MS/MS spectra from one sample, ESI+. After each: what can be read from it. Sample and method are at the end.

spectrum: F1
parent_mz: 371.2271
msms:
- [89.0597, 999, "C4H9O2+"]
- [99.0466, 73]
- [105.0365, 38]
- [133.0861, 427, "C6H13O3+"]
- [149.0563, 64]
- [177.1125, 139, "C8H17O4+"]
- [369.1902, 143]
Likely Octaethylene glycol, OCCOCCOCCOCCOCCOCCOCCOCCO (C16H34O9, [M+H]+). Class: Organooxygen compounds. Observed at 170 s.
Candidates for C16H34O9 [M+H]+, with the chance of each: Octaethylene glycol, OCCOCCOCCOCCOCCOCCOCCOCCO, p=90% | other, p=10%

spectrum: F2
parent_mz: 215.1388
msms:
- [81.0698, 46, "C6H9+"]
- [91.0540, 123, "C7H7+"]
- [93.0689, 162, "C7H9+"]
- [95.0852, 76, "C7H11+"]
- [108.0802, 42, "C7H10N+"]
- [109.1004, 272, "C8H13+"]
- [119.0854, 110, "C9H11+ (CH8N2O3 lost)"]
- [126.1304, 50]
- [134.0963, 51, "C9H12N+ (CH7NO3 lost)"]
- [136.1128, 104, "C9H14N+ (CH5NO3 lost)"]
- [137.0973, 214]
- [154.1227, 999, "C9H16NO+ (CH3NO2 lost)"]
- [155.1280, 147]
- [172.1335, 79, "C9H18NO2+ (HNCO lost)"]
Best ion formula, uncertain: C10H19N2O3+. Observed at 177 s.
Candidates for C10H18N2O3 [M+H]+, with the chance of each: 2-[1-[(carbamoylamino)methyl]cyclohexyl]acetic acid, NC(=O)NCC1(CC(=O)O)CCCCC1, p=23% | other, p=77%

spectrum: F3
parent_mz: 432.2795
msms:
- [87.0445, 78, "C4H7O2+"]
- [89.0600, 999, "C4H9O2+"]
- [103.0364, 125]
- [133.0593, 55]
- [133.0856, 986, "C6H13O3+"]
- [149.0624, 53]
- [151.0389, 71, "C8H7O3+"]
- [177.1123, 338, "C8H17O4+"]
- [221.1385, 71, "C10H21O5+"]
- [231.0547, 103]
- [249.0646, 147]
- [261.1109, 91]
- [285.0790, 67]
- [415.2527, 145, "C18H39O10+ (NH3 lost)"]
Likely Nonaethylene glycol, OCCOCCOCCOCCOCCOCCOCCOCCOCCO (C18H38O10, [M+NH4]+). Class: Organooxygen compounds. Observed at 180 s.
Candidates for C18H38O10 [M+NH4]+, with the chance of each: Nonaethylene glycol, OCCOCCOCCOCCOCCOCCOCCOCCOCCO, p=84% | other, p=16%

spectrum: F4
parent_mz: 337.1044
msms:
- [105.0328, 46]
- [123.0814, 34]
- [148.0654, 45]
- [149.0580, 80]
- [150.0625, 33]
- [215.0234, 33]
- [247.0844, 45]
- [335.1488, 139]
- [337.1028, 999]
Best ion formula, uncertain: C18H18NaO5+. Observed at 194 s.

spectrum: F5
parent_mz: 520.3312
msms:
- [89.0588, 446, "C4H9O2+"]
- [103.0399, 260, "C4H7O3+"]
- [133.0857, 999, "C6H13O3+"]
- [177.1116, 430, "C8H17O4+"]
- [219.1047, 297, "C16H13N+•"]
- [247.0844, 141]
- [249.1106, 314, "C14H17O4+"]
- [261.1068, 140]
- [265.1392, 145]
- [267.1528, 146]
- [275.0833, 168]
- [293.1355, 117]
- [337.1046, 400]
- [503.3054, 218, "C22H47O12+ (NH3 lost)"]
Best ion formula, uncertain: C22H50NO12+. Class: Organooxygen compounds. Observed at 195 s.

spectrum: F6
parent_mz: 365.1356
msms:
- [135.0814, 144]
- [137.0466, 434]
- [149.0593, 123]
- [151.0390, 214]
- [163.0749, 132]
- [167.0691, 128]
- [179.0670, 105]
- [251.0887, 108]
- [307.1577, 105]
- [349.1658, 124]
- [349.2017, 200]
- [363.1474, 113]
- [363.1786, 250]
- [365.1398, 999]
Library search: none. Formula: undetermined. Fragments with one fitting formula: 135.0814 C9H11O+. Observed at 208 s.

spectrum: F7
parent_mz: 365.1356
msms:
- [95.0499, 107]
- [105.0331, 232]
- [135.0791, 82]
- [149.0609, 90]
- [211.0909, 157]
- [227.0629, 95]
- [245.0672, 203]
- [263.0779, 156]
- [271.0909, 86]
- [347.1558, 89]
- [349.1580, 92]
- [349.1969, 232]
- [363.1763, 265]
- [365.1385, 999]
Best ion formula, uncertain: C20H22NaO5+. This scan alone may not settle the call. Observed at 211 s.

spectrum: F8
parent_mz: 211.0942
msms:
- [95.0499, 185, "C6H7O+"]
- [97.0672, 52]
- [105.0336, 999, "C7H5O+"]
- [106.0417, 90]
- [133.1005, 84]
- [149.0594, 481]
- [153.0215, 63]
- [189.0451, 114]
Tentatively Azelaic acid, O=C(O)CCCCCCCC(=O)O (C9H16O4, [M+Na]+). Another ion of the same compound would help confirm this. Observed at 213 s.

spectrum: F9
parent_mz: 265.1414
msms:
- [107.0487, 100, "C7H7O+"]
- [123.0799, 78, "C8H11O+"]
- [125.0602, 191, "C7H9O2+"]
- [145.0644, 177, "C10H9O+"]
- [145.1005, 86, "C11H13+"]
- [149.0955, 217, "C10H13O+"]
- [173.0605, 153]
- [190.0613, 92]
- [191.1044, 82, "C10H16NaO2+ (C3H6O2 lost)"]
- [209.1165, 173, "C12H17O3+ (CH5NaO lost)"]
- [245.0694, 144]
- [249.1463, 88]
- [263.1247, 84]
- [265.1410, 999, "C13H22NaO4+ precursor"]
C13H22NaO4+; most likely C13H22O4 as [M+Na]+. No structure assigned. Observed at 214 s.

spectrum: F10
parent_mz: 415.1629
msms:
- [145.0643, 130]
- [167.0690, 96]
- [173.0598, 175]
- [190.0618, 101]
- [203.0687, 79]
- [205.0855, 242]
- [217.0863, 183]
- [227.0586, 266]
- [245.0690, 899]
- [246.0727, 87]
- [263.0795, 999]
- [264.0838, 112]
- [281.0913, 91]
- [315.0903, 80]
Reads as metal adduct ion. Observed at 215 s.

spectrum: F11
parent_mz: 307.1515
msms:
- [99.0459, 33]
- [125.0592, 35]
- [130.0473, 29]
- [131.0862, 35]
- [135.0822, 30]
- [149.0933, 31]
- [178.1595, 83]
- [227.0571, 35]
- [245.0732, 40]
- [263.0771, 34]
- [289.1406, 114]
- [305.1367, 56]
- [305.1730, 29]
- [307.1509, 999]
Best ion formula, uncertain: C15H24NaO5+. Observed at 216 s.

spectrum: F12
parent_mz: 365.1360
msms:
- [73.0309, 107]
- [89.0587, 356]
- [95.0507, 75]
- [107.0492, 155, "C7H7O+"]
- [133.0869, 125]
- [135.0817, 90]
- [149.0957, 97, "C10H13O+"]
- [177.1114, 79]
- [189.1087, 86]
- [251.1271, 186, "C14H19O4+"]
- [347.1869, 99]
- [349.2060, 110]
- [363.1816, 305]
- [365.1358, 999, "C20H22NaO5+ precursor"]
Tentatively Di(propylene glycol) dibenzoate, CC(COCC(C)OC(=O)c1ccccc1)OC(=O)c1ccccc1 (C20H22O5, [M+Na]+). This scan alone may not settle the call. Observed at 216 s.
Candidates for C20H22O5 [M+Na]+, with the chance of each: Di(propylene glycol) dibenzoate, CC(COCC(C)OC(=O)c1ccccc1)OC(=O)c1ccccc1, p=61% | 2-(2-benzoyloxypropoxy)propyl benzoate, CC(COC(=O)c1ccccc1)OCC(C)OC(=O)c1ccccc1, p=7% | other, p=32%

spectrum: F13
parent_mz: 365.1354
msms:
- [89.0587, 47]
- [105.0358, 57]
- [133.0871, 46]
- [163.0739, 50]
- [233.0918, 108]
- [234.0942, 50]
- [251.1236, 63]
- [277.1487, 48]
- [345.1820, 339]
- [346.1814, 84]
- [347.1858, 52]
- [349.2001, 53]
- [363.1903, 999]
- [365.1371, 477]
Best ion formula, uncertain: C20H22NaO5+. This scan alone may not settle the call. Much of the strong signal is not assigned to this ion. Observed at 217 s.

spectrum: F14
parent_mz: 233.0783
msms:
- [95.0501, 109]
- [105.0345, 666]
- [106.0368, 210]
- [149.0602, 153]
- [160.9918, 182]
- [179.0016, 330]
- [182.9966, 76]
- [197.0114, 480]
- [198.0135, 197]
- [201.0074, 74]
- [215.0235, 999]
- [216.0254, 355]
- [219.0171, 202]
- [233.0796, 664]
The ion is C11H14NaO4+. Another ion of the same compound would help confirm this. Much of the strong signal is not assigned to this ion. Observed at 223 s.

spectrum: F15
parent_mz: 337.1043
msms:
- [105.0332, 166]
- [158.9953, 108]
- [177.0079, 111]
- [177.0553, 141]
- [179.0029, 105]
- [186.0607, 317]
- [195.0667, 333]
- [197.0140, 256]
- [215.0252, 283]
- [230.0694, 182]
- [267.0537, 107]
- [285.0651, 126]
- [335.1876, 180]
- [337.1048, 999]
Best ion formula, uncertain: C18H18NaO5+. This scan alone may not settle the call. Observed at 227 s.

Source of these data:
Sample origin: Homo sapiens
Acquired on: maXis
Preparation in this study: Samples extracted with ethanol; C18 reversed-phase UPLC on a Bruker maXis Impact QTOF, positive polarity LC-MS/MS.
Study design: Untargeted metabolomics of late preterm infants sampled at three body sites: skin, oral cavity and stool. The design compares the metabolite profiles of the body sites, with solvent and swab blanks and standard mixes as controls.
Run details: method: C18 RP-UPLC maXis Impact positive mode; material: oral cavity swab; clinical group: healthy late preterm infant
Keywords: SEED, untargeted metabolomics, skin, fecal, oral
